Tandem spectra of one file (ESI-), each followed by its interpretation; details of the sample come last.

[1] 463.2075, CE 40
{"peakList": [[59.0860, 3], [78.9576, 13, "O3P-"], [110.9838, 5], [146.9373, 5], [190.9286, 5], [196.0372, 5], [201.1923, 4], [227.2014, 23, "C14H27O2-"], [231.8580, 3], [239.9968, 4], [240.8365, 4], [248.7879, 4], [267.2326, 100, "C17H31O2-"], [295.2644, 11], [365.9317, 4], [395.2209, 16, "C18H36O7P- (loss of CHNaO2)"]]}
What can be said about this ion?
Likely formula C18H37O7P ([M-H+HCOONa]-, ion C19H37NaO9P-). This ion alone may not settle the call. The spectrum may be mixed. Retention 651 s.

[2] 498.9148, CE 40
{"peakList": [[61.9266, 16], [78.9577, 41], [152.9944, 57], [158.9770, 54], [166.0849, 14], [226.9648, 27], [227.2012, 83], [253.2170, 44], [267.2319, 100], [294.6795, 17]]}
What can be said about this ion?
Likely inorganic or metal-containing ion. A better scan would help confirm this. The spectrum may be mixed. Retention 651 s.

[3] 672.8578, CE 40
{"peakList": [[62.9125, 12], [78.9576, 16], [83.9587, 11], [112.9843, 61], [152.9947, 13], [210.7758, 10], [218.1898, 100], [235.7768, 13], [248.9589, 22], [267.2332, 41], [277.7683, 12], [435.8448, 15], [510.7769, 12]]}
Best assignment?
Likely inorganic or metal-containing ion. Retention 651 s.

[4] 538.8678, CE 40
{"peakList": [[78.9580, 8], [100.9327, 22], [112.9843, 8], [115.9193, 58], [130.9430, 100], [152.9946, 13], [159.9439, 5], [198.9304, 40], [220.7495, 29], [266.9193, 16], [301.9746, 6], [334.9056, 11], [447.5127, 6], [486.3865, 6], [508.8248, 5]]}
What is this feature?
Likely inorganic or metal-containing ion. Retention 651 s.

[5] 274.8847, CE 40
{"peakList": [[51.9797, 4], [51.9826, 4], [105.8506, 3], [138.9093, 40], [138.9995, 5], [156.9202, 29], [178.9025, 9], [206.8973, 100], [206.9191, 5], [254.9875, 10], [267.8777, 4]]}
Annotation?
Likely inorganic or metal-containing ion. Retention 651 s.

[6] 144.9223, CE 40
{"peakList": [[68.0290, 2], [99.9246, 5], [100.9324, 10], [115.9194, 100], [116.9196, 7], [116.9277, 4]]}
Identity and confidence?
Reads as iron adduct ion (FeC2HO4-). Retention 651 s.

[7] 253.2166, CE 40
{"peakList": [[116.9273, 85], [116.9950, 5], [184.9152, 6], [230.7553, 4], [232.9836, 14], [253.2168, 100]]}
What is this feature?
The ion is C16H29O2-. The spectrum may be mixed. Retention 651 s.

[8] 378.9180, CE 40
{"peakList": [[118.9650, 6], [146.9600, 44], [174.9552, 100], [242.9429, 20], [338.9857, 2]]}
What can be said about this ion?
Likely inorganic or metal-containing ion. Retention 652 s.

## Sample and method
Organism: Edwardsiella tarda
Instrument: Agilent 6470A
Material: Bacterial cells
Medium: M9 minimal medium
Treatment: exogenous L-arginine
Strain: ATCC 15947
Time: 5 h
Run details: sample source: Wild-type
Data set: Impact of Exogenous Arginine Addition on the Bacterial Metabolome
